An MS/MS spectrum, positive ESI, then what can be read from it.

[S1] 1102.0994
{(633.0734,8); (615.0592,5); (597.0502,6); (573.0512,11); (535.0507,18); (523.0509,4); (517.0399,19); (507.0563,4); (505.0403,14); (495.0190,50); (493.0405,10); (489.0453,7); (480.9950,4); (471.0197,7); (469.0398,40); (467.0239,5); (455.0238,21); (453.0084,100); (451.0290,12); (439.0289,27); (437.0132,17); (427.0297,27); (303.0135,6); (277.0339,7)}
Tentatively O=C1OCC2OC(O)C3OC(=O)c4cc(O)c(O)c(O)c4-c4c(cc(O)c(O)c4O)C(=O)OC3C2OC(=O)c2cc(O)c(O)c(O)c2-c2c(O)c(O)c3oc(=O)c4cc(c(O)c5oc(=O)c2c3c54)Oc2c1cc(O)c(O)c2O or a related isomer (C48H28O30, [M+NH4]+). Likely class: Tannins. Eluted at 239 s.
Fragment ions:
- 277.0339 C13H9O7+
- 427.0297 C20H11O11+
- 439.0289 C21H11O11+
- 455.0238 C21H11O12+
- 469.0398 C22H13O12+
- 471.0197 C21H11O13+
- 480.9950 C11H13O21+
- 489.0453 C25H13O11+
- 493.0405 C24H13O12+
- 505.0403 C25H13O12+
- 507.0563 C25H15O12+
- 633.0734 C27H21O18+

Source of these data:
Species: Quercus suber
MS platform: Orbitrap Fusion
Run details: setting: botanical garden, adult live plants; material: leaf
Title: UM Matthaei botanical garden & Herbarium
